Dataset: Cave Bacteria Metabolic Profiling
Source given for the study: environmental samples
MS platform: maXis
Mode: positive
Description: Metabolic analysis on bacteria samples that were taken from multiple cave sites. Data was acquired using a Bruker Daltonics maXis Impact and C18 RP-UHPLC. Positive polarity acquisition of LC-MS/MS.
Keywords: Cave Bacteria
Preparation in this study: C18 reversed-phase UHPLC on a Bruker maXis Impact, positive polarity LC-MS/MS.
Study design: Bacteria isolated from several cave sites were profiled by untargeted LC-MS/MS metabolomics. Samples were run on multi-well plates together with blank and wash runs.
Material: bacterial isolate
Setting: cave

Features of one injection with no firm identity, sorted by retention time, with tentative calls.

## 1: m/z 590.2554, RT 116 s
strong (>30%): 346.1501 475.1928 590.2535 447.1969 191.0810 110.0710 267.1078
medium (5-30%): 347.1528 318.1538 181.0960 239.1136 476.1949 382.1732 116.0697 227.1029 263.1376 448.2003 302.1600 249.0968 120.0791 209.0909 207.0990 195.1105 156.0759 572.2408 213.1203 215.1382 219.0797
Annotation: Likely formula C26H35N7O9 ([M+H]+, ion C26H36N7O9+). (p = 0.86).
Fragment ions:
- 590.2535 C26H36N7O9+ (precursor)
- 572.2408 C26H34N7O8+ loss of H2O
- 219.0797 C16H11O+
- 215.1382 C10H19N2O3+
- 213.1203 C5H17N4O5+
- 191.0810 C10H11N2O2+
- 156.0759 C6H10N3O2+
- 120.0791 C8H10N+
- 110.0710 C5H8N3+

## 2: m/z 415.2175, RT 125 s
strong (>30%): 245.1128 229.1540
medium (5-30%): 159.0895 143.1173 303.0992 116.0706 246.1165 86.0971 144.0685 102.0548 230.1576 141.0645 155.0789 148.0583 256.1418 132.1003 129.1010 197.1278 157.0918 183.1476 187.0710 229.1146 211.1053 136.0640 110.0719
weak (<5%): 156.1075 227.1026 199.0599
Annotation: Likely formula C18H30N4O7 ([M+H]+, ion C18H31N4O7+). Class: Polypeptides. A better scan would help confirm this. (p = 0.92).
Fragment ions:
- 245.1128 C10H17N2O5+
- 229.1540 C11H21N2O3+
- 229.1146 C5H17N4O6+
- 227.1026 C10H15N2O4+
- 197.1278 C10H17N2O2+
- 187.0710 C7H11N2O4+
- 183.1476 C10H19N2O+
- 143.1173 C7H15N2O+
- 141.0645 C6H9N2O2+
- 129.1010 C6H13N2O+
- 116.0706 C5H10NO2+
- 110.0719 C5H8N3+
- 102.0548 C4H8NO2+
- 86.0971 C5H12N+
Ranked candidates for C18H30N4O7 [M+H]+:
- CC(C)CC(NC(=O)C(CCC(=O)O)NC(=O)CNC(=O)C1CCCN1)C(=O)O (in silico), p=0.06
- CCC(C)C(NC(=O)C(CCC(=O)O)NC(=O)CNC(=O)C1CCCN1)C(=O)O (in silico), p=0.05
- other, p=0.89

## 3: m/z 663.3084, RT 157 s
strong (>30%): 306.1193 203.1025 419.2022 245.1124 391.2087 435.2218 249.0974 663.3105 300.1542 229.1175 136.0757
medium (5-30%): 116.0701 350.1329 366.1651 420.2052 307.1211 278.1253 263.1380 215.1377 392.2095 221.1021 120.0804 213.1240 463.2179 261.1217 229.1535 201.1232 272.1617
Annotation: Tentative composition C29H43N8O10+. The call may need more than this one scan. (p = 0.59).
Fragment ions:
- 663.3105 C29H43N8O10+ (precursor)
- 213.1240 C10H17N2O3+
- 136.0757 C8H10NO+
- 120.0804 C8H10N+
- 116.0701 C5H10NO2+
